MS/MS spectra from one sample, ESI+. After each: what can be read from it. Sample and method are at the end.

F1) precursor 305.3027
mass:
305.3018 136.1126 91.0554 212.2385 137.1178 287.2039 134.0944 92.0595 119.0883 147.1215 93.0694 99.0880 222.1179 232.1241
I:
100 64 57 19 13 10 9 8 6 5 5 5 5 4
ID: Best ion formula, uncertain: C21H38N+. The selected precursor is its M+1 isotope peak. Retention time: 344 s.

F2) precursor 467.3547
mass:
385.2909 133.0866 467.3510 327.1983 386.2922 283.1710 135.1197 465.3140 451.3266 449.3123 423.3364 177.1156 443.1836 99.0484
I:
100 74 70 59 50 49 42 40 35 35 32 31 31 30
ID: By mass alone: 133.0866 C6H13O3+. Commonly read as 133.0866 (polyethylene glycol unit), though other structures fit. Retention time: 379 s.

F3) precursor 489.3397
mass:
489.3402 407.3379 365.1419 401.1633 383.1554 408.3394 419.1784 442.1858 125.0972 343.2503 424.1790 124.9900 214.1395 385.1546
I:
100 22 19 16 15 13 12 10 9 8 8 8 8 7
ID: Best ion formula, uncertain: C24H50NaO8+. This ion alone may not settle the call. Retention time: 380 s.

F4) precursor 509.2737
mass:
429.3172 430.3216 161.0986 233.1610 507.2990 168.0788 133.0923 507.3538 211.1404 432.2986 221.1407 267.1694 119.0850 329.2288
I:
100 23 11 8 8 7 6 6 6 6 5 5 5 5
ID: Mass differences fit SO3 to 429.3172. By mass alone: 119.0850 C9H11+. Retention time: 380 s.

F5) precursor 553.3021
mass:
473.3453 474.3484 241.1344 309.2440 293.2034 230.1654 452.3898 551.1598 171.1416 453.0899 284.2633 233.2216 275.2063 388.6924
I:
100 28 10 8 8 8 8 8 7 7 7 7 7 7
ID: Best ion formula, uncertain: C24H50NaO10S+. This ion alone may not settle the call. Retention time: 384 s.
Annotated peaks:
- 473.3453 C24H50NaO7+ (loss of SO3)

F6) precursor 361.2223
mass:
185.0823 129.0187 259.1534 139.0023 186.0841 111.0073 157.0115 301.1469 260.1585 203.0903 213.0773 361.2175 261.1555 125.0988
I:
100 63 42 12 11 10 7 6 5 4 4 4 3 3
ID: Ion formula C18H33O7+; adduct and structure open. A better scan would help confirm this. Retention time: 393 s.
Annotated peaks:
- 111.0073 C5H3O3+
- 129.0187 C5H5O4+
- 259.1534 C13H23O5+ (loss of C5H10O2)

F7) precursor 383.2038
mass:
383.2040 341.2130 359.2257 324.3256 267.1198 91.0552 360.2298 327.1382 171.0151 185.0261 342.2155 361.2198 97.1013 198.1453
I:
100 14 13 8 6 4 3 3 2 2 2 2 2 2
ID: Ion formula C18H32NaO7+; adduct and structure open. This ion alone may not settle the call. Retention time: 394 s.

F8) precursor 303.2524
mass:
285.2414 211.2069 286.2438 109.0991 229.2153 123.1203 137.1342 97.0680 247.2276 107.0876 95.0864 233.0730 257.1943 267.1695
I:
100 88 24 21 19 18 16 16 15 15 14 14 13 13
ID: Probably MG 14:0, C17H34O4, as [M+H]+. Retention time: 407 s.

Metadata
Organism or sample type: Homo sapiens
Mass spectrometer: maXis
Preparation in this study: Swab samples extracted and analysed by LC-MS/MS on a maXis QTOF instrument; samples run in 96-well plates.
Sample: material: skin of right hand
Dataset: Amazon skin and environmental samples
Tags: Amazon, skin, environment
